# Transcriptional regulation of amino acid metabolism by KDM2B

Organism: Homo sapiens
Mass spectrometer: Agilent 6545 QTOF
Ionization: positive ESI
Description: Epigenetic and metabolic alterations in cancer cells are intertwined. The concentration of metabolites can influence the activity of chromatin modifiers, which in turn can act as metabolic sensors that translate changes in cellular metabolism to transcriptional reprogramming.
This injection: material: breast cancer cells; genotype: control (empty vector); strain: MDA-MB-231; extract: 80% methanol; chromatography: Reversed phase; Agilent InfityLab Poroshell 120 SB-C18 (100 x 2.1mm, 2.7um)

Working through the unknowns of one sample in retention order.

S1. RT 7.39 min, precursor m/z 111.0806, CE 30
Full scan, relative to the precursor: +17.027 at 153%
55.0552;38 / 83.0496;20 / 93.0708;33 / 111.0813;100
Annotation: Peaks explained: 93.0708 C7H9+, 83.0496 C5H7O+, 55.0552 C4H7+. C7H11O+; most likely C7H10O as [M+H]+. No structure assigned. Estimated probability 0.75.
Candidates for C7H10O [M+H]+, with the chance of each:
  0.07 2-Propylfuran, CCCc1ccco1
  0.03 cyclohepta-1,3-dien-1-ol, OC1=CC=CCCC1
  0.90 not listed

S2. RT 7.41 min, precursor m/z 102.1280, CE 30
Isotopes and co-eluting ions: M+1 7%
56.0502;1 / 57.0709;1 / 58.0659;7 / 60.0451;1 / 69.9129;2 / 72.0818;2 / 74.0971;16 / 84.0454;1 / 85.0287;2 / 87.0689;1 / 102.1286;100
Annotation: [M+H]+ of C6H15N, probably Triethylamine, CCN(CC)CC. Estimated probability 0.76.
Candidates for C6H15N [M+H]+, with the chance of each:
  0.76 Triethylamine, CCN(CC)CC
  0.24 not listed

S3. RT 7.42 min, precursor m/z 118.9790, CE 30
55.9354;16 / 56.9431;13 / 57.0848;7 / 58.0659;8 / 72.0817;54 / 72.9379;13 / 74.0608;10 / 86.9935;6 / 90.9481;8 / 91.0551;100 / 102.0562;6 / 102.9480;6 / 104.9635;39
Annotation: Reads as inorganic or metal-containing ion. This scan alone may not settle the call. Estimated probability 0.78.
